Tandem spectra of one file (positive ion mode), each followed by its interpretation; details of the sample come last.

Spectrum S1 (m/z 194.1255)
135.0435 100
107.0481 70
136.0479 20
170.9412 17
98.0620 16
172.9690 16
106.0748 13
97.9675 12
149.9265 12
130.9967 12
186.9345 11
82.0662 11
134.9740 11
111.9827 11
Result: Unassigned. Observed at 1.3 min.

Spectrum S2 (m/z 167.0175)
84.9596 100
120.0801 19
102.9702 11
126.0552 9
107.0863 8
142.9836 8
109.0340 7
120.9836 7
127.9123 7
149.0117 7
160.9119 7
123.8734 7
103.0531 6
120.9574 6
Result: Unknown. Observed at 1.4 min.

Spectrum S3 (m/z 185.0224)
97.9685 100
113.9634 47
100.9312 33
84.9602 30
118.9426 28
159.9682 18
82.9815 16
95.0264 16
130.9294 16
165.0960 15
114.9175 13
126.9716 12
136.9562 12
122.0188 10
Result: Reads as inorganic or metal-containing ion. Observed at 1.4 min.

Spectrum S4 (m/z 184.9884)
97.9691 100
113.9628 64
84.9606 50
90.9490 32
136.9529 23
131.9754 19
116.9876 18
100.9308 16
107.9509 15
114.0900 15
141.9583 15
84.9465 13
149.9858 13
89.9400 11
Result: Reads as inorganic or metal-containing ion. Observed at 1.4 min.

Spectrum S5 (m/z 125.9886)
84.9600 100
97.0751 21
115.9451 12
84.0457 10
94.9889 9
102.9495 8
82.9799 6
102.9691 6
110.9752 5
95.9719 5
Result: Reads as inorganic or metal-containing ion. Observed at 1.6 min.

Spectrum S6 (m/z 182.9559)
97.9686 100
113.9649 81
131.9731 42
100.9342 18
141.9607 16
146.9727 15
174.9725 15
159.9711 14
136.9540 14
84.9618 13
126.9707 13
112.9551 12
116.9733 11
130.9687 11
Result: Reads as inorganic or metal-containing ion. Observed at 1.6 min.

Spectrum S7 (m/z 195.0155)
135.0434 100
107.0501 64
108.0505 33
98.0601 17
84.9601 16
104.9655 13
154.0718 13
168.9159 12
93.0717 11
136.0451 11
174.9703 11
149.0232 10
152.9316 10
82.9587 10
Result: Not annotated. Observed at 1.8 min.

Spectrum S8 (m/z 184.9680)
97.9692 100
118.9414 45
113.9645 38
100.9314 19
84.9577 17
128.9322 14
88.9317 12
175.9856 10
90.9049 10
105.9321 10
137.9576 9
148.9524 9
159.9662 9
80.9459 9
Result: Reads as inorganic or metal-containing ion. Observed at 2.1 min.

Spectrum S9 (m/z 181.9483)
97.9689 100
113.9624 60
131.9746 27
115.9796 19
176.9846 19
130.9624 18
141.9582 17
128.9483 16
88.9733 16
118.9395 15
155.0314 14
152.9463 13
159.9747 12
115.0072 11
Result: Reads as inorganic or metal-containing ion. Observed at 2.2 min.

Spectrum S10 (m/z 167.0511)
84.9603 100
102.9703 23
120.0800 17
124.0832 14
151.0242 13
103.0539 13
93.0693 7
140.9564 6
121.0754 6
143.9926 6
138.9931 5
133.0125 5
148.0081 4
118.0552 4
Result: Small ions: 121.0754 C7H9N2+, 103.0539 C8H7+, 93.0693 C7H9+. Observed at 2.9 min.

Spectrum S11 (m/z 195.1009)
135.0440 100 C8H7O2+ (loss of C3H8O)
107.0502 58
84.9607 15
126.0808 11
134.9707 11
138.9493 9
132.9716 9
141.9149 9
113.9618 9
169.1348 8
156.9761 8
77.0368 8
107.0851 8 C8H11+ (loss of C3H4O3)
131.9510 8
Result: Tentative composition C11H15O3+. Observed at 3.0 min.

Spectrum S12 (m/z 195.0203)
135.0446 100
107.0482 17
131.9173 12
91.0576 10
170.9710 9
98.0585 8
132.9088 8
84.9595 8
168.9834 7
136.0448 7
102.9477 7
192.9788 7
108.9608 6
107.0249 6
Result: Formula candidates: C10H8ClO2+ (31% of fragment height). Observed at 3.6 min.

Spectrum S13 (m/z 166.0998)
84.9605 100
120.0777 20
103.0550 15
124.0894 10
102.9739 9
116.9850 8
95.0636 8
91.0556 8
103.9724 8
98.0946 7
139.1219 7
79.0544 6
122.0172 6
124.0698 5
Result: Not annotated. Observed at 5.0 min.

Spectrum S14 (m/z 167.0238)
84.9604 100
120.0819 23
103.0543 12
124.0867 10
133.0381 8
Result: Small ions: 103.0543 C8H7+. Observed at 5.2 min.

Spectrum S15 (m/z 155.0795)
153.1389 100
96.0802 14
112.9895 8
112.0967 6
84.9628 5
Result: Small ions: 96.0802 C6H10N+. Observed at 5.9 min.

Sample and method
MS platform: maXis
Run type: blank
Method: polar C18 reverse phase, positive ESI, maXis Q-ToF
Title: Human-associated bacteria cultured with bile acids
